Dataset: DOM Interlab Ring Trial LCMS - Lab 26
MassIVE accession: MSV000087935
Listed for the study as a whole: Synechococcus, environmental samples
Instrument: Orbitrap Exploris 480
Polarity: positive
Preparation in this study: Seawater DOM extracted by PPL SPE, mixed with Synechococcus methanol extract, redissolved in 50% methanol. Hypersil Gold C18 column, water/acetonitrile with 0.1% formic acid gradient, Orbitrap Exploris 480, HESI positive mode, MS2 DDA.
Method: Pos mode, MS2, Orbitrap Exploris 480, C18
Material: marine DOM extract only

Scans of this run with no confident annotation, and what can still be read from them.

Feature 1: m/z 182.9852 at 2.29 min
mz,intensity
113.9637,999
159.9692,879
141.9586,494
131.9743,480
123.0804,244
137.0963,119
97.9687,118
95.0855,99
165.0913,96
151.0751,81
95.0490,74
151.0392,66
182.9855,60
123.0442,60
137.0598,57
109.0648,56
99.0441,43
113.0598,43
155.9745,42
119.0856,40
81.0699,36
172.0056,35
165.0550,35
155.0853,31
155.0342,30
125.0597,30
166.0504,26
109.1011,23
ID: Likely inorganic or metal-containing ion. A better scan would help confirm this.

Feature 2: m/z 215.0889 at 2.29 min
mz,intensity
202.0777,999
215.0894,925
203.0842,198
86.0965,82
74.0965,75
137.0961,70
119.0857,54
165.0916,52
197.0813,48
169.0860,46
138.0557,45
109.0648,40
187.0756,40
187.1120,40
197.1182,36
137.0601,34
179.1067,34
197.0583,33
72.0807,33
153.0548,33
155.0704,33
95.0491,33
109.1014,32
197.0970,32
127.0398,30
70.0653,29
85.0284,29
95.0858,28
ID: Formula: undetermined. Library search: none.

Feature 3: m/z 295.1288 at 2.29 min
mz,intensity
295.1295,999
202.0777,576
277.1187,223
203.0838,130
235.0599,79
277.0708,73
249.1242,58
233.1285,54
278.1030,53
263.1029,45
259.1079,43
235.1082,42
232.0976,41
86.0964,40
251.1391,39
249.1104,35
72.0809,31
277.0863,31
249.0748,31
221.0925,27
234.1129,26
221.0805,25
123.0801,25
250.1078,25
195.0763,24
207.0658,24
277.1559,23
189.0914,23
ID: Neutral losses: H2O to 277.1187, CH2O2 to 249.1242. Ion formula probably C14H19N2O5+. The call may need more than this one scan.

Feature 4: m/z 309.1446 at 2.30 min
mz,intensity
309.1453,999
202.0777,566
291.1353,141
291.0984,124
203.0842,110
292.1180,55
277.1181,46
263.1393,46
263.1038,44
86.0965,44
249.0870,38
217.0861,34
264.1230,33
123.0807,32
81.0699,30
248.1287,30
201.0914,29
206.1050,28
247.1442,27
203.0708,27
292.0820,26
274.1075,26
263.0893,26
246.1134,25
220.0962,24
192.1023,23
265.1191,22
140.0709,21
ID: Ion formula probably C15H21N2O5+.

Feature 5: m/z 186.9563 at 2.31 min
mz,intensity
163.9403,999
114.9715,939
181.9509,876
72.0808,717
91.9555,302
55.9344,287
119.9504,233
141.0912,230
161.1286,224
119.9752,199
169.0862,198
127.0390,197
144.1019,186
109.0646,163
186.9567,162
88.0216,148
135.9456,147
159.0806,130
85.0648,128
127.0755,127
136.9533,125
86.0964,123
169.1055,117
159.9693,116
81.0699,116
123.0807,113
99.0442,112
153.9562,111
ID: Likely inorganic or metal-containing ion.

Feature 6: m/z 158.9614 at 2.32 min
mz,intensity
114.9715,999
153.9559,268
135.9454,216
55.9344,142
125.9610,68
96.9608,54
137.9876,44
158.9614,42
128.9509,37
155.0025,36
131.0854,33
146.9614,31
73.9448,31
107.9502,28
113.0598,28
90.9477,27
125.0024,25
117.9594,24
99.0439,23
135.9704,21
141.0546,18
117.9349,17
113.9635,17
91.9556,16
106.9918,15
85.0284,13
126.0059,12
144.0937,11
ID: Likely inorganic or metal-containing ion.

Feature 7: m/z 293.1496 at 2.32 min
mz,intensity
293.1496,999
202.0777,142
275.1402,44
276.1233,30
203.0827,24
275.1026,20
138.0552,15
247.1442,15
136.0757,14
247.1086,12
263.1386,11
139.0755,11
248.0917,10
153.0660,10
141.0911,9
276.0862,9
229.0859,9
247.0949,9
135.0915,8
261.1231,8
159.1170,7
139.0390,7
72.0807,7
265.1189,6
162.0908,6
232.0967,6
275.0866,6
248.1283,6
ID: Neutral losses: NH3 to 276.1233, CH2O2 to 247.1442. Ion formula probably C15H21N2O4+. Another ion of the same compound would help confirm this.

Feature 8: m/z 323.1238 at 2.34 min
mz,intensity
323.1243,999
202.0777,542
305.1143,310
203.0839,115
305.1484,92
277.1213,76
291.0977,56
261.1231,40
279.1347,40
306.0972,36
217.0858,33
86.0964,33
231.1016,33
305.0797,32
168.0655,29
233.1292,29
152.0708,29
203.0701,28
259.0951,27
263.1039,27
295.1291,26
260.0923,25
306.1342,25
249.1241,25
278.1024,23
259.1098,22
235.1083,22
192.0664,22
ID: Neutral losses: H2O to 305.1143, CH4O to 291.0977. Assigned ions: 306.0972 C15H16NO6+, 291.0977 C14H15N2O5+, 279.1347 C14H19N2O4+, 261.1231 C14H17N2O3+, 217.0858 C13H13O3+, 86.0964 C5H12N+. Ion formula probably C15H19N2O6+.
